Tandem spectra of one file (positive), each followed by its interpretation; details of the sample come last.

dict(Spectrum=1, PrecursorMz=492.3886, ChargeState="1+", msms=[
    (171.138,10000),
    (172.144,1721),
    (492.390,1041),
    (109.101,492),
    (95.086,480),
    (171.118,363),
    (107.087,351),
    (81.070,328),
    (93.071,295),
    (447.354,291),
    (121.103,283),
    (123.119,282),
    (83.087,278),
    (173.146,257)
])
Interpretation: Ion formula probably C26H54NO7+. This ion alone may not settle the call. Observed at 5.7 min.
Assigned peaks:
- m/z 492.390 C26H54NO7+ (precursor)
- m/z 171.138 C10H19O2+
- m/z 109.101 C8H13+
- m/z 95.086 C7H11+

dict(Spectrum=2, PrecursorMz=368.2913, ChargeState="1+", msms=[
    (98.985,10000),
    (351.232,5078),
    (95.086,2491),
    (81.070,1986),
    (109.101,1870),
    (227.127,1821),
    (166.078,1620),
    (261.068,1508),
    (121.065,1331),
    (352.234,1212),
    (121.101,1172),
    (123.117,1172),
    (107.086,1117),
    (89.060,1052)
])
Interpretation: Fragments with one fitting formula: 123.117 C9H15+, 121.065 C8H9O+, 109.101 C8H13+, 107.086 C8H11+, 95.086 C7H11+, 89.060 C4H9O2+, 81.070 C6H9+. Observed at 5.5 min.

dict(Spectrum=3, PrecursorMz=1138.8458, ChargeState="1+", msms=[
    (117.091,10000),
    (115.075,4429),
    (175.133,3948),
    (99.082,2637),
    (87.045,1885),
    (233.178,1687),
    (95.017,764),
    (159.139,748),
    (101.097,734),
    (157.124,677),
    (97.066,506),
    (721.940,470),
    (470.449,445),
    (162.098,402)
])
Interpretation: Fragments with one fitting formula: 117.091 C6H13O2+, 115.075 C6H11O2+. Observed at 5.8 min.

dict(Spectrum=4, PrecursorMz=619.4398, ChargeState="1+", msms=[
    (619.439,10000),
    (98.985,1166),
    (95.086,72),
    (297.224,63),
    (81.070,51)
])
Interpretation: Likely formula C31H64O10 ([M+Na]+, ion C31H64NaO10+). This ion alone may not settle the call. Observed at 5.5 min.
Assigned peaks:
- m/z 619.439 C31H64NaO10+ (precursor)
- m/z 95.086 C7H11+
- m/z 81.070 C6H9+

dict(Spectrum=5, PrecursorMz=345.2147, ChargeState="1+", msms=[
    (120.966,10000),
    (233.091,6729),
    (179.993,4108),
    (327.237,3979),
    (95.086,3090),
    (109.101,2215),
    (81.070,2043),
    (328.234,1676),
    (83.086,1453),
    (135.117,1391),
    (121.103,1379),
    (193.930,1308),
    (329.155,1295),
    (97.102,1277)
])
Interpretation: Fragments with one fitting formula: 135.117 C10H15+, 109.101 C8H13+, 97.102 C7H13+, 95.086 C7H11+, 83.086 C6H11+, 81.070 C6H9+. Observed at 5.6 min.

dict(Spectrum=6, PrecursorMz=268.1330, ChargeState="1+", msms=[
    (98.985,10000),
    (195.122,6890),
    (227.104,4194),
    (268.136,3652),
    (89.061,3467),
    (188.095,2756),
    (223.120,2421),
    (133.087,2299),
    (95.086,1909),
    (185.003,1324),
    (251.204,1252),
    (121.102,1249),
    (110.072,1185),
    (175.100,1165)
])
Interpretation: Unknown. Observed at 6.7 min.

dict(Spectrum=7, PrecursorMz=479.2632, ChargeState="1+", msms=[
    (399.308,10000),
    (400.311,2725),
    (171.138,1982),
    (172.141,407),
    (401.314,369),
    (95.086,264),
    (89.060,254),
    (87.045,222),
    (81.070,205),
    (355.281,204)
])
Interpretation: [M+Na]+ of C21H44O8S; probably CCCCCCCCCCCCCOCCOCCOCCOCCOS(=O)(=O)O or a near isomer. Likely class: Organic sulfuric acids and derivatives. Observed at 5.7 min.
Candidates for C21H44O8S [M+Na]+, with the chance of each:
- CCCCCCCCCCCCCOCCOCCOCCOCCOS(=O)(=O)O, p=0.75
- none of these, p=0.25
Assigned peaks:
- m/z 399.308 C21H44NaO5+ (loss of SO3)
- m/z 171.138 C10H19O2+

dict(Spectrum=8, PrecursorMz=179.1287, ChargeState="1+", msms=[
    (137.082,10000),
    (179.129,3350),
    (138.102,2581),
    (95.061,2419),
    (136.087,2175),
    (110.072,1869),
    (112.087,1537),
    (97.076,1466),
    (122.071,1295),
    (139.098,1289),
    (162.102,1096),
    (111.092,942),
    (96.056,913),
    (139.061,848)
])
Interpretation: Ion formula C9H15N4+; adduct and structure open. A better scan would help confirm this. Observed at 7.4 min.
Assigned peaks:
- m/z 179.129 C9H15N4+ (precursor)
- m/z 162.102 C9H12N3+ (loss of NH3)
- m/z 139.098 C6H11N4+ (loss of C3H4)
- m/z 138.102 C7H12N3+ (loss of C2H3N)
- m/z 137.082 C6H9N4+ (loss of C3H6)
- m/z 136.087 C7H10N3+ (loss of C2H5N)
- m/z 122.071 C6H8N3+ (loss of C3H7N)
- m/z 112.087 C5H10N3+ (loss of C4H5N)
- m/z 111.092 C6H11N2+ (loss of C3H4N2)
- m/z 110.072 C5H8N3+ (loss of C4H7N)
- m/z 97.076 C5H9N2+ (loss of C4H6N2)
- m/z 96.056 C4H6N3+ (loss of C5H9N)
- m/z 95.061 C5H7N2+ (loss of C4H8N2)

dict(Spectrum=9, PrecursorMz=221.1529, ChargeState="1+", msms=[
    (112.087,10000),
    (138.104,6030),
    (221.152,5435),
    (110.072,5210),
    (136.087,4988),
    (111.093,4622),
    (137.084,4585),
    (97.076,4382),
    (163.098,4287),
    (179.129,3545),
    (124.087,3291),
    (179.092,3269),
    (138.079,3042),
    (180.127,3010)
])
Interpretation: Fragments with one fitting formula: 124.087 C6H10N3+, 112.087 C5H10N3+, 110.072 C5H8N3+. Commonly read as 110.072 (histidine immonium), though other structures fit. Observed at 6.5 min.

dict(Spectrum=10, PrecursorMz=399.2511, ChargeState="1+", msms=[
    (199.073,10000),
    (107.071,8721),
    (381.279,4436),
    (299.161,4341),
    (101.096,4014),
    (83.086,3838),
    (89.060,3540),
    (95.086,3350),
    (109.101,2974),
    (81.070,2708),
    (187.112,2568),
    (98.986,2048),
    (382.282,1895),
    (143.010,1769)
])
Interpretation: [M+H]+ of C18H39O7P; best candidate, uncertain: Tri(butoxyethyl)phosphate, CCCCOCCOP(=O)(OCCOCCCC)OCCOCCCC. A better scan would help confirm this. Observed at 5.8 min.
Candidates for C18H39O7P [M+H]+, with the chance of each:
- Tri(butoxyethyl)phosphate, CCCCOCCOP(=O)(OCCOCCCC)OCCOCCCC, p=0.70
- tris(6-hydroxyhexyl) phosphate, O=P(OCCCCCCO)(OCCCCCCO)OCCCCCCO, p=0.07
- none of these, p=0.23
Assigned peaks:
- m/z 299.161 C12H28O6P+
- m/z 199.073 C6H16O5P+
- m/z 187.112 C13H15O+
- m/z 143.010 C2H8O5P+
- m/z 109.101 C8H13+
- m/z 107.071 C4H11O3+
- m/z 101.096 C6H13O+
- m/z 95.086 C7H11+
- m/z 89.060 C4H9O2+
- m/z 83.086 C6H11+
- m/z 81.070 C6H9+

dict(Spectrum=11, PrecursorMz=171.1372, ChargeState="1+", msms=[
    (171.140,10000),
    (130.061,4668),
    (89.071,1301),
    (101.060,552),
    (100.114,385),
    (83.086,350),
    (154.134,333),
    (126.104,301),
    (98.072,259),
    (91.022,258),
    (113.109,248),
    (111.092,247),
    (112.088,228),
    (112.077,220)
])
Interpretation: Fragments with one fitting formula: 154.134 C8H16N3+, 111.092 C6H11N2+, 101.060 C5H9O2+, 98.072 C4H8N3+, 83.086 C6H11+. Observed at 5.7 min.

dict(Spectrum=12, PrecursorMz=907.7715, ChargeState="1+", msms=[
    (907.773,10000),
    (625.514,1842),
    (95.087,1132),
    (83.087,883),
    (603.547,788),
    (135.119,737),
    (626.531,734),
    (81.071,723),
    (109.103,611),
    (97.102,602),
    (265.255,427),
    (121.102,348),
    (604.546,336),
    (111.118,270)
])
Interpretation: Ion formula probably C57H104NaO6+. Observed at 7.6 min.

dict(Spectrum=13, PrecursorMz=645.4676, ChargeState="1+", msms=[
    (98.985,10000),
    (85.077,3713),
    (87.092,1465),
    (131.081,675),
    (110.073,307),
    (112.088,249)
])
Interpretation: Fragments with one fitting formula: 131.081 C5H11N2O2+, 87.092 C4H11N2+, 85.077 C4H9N2+. Observed at 6.0 min.

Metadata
Organism listed for the study: Bike
Mass spectrometer: Q Exactive
Preparation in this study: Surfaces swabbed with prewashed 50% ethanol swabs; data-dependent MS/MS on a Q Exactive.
Study design: The design has no defined comparison groups, and sample sites are only known from plate positions.
Material: swab of bike, helmet or lock surface
Extract: 50% ethanol swab
Setting: bike and helmet surfaces
Data set: Wide MS Course Human Habitat Group 1
